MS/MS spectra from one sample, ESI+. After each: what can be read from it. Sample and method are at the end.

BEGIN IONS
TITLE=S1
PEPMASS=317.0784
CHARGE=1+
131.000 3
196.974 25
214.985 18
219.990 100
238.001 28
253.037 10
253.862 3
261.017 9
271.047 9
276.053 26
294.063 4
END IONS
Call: Candidate ion formulas, none certain: C15H14ClN4O2+, score 0.15. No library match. It comes off at 7.6 min.

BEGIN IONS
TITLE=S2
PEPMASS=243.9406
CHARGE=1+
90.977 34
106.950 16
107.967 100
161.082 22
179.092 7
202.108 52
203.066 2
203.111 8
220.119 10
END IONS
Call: Probably not a sample metabolite as such: salt cluster ion, C2H2NO7Na4+. It comes off at 11.0 min.

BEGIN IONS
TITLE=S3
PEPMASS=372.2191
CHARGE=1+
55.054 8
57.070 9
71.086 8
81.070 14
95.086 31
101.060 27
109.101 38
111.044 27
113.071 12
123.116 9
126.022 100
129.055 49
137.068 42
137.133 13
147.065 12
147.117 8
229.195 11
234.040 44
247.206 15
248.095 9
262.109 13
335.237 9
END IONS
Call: Tentative composition C19H34NO4S+. It comes off at 6.5 min.
Peak formulas, by exact mass: 55.054: C4H7+ | 57.070: C4H9+ | 71.086: C5H11+ | 81.070: C6H9+ | 95.086: C7H11+ | 101.060: C5H9O2+ | 109.101: C8H13+ | 111.044: C6H7O2+ | 123.116: C9H15+ | 126.022: C2H8NO3S+ | 129.055: C6H9O3+ | 137.133: C10H17+ | 147.065: C6H11O4+ | 147.117: C11H15+ | 229.195: C17H25+ | 247.206: C17H27O+ | 248.095: C10H18NO4S+

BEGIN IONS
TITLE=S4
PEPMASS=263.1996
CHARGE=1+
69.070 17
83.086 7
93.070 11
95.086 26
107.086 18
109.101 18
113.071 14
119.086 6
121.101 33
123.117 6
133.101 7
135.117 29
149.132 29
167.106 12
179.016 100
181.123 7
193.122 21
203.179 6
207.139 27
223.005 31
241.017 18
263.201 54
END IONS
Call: Ion formula C17H27O2+; adduct and structure open. It comes off at 6.4 min.
Peak formulas, by exact mass: 69.070: C5H9+ | 83.086: C6H11+ | 93.070: C7H9+ | 95.086: C7H11+ | 107.086: C8H11+ | 109.101: C8H13+ | 119.086: C9H11+ | 121.101: C9H13+ | 123.117: C9H15+ | 133.101: C10H13+ | 135.117: C10H15+ | 149.132: C11H17+ | 167.106: C10H15O2+ loss of C7H12 | 181.123: C11H17O2+ loss of C6H10 | 193.122: C12H17O2+ loss of C5H10 | 203.179: C15H23+ loss of C2H4O2 | 207.139: C13H19O2+ loss of C4H8 | 263.201: precursor

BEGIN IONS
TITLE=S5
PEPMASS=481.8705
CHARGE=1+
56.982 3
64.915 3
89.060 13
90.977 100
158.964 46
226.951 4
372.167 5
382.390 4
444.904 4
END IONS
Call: Reads as inorganic or metal-containing ion. It comes off at 11.9 min.

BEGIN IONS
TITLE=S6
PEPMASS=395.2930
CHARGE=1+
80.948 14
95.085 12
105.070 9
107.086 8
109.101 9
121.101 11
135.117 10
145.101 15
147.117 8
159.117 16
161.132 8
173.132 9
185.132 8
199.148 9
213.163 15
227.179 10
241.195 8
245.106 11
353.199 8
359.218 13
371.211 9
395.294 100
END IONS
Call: Likely formula C27H42O4 ([M+H-2H2O]+, ion C27H39O2+). Class: Steroids and steroid derivatives. It comes off at 6.6 min.
Peak formulas, by exact mass: 95.085: C7H11+ | 105.070: C8H9+ | 107.086: C8H11+ | 109.101: C8H13+ | 121.101: C9H13+ | 135.117: C10H15+ | 145.101: C11H13+ | 147.117: C11H15+ | 159.117: C12H15+ | 161.132: C12H17+ | 173.132: C13H17+ | 185.132: C14H17+ | 199.148: C15H19+ | 213.163: C16H21+ | 227.179: C17H23+ | 241.195: C18H25+ | 395.294: precursor

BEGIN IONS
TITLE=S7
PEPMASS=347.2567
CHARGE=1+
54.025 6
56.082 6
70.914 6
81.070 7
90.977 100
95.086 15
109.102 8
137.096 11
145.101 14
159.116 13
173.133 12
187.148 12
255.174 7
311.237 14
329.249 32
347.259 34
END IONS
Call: Ion formula C22H35O3+; adduct and structure open. It comes off at 7.6 min.

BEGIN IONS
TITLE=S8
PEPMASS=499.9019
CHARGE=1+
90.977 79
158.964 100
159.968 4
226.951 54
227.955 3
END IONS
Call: Reads as inorganic or metal-containing ion. It comes off at 11.9 min.

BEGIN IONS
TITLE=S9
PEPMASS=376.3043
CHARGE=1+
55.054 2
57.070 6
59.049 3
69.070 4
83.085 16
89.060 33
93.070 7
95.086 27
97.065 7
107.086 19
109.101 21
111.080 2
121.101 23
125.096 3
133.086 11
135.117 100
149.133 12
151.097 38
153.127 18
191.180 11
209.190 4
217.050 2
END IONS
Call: Likely formula C20H38O5 ([M+NH4]+, ion C20H42NO5+). It comes off at 6.5 min.
Peak formulas, by exact mass: 57.070: C4H9+ | 83.085: C6H11+ | 93.070: C7H9+ | 95.086: C7H11+ | 97.065: C6H9O+ | 107.086: C8H11+ | 109.101: C8H13+ | 121.101: C9H13+ | 135.117: C10H15+ | 149.133: C11H17+ | 151.097: C6H15O4+ | 153.127: C10H17O+ | 191.180: C14H23+

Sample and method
Organism or sample type: Panthera leo
Acquired on: Q Exactive
Study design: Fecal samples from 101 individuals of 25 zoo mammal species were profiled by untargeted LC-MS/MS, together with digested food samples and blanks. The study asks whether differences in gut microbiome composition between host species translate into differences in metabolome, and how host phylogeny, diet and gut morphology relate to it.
Method: LC-MS/MS, Q Exactive, DDA
Material: feces
Extract: 50% methanol
Project: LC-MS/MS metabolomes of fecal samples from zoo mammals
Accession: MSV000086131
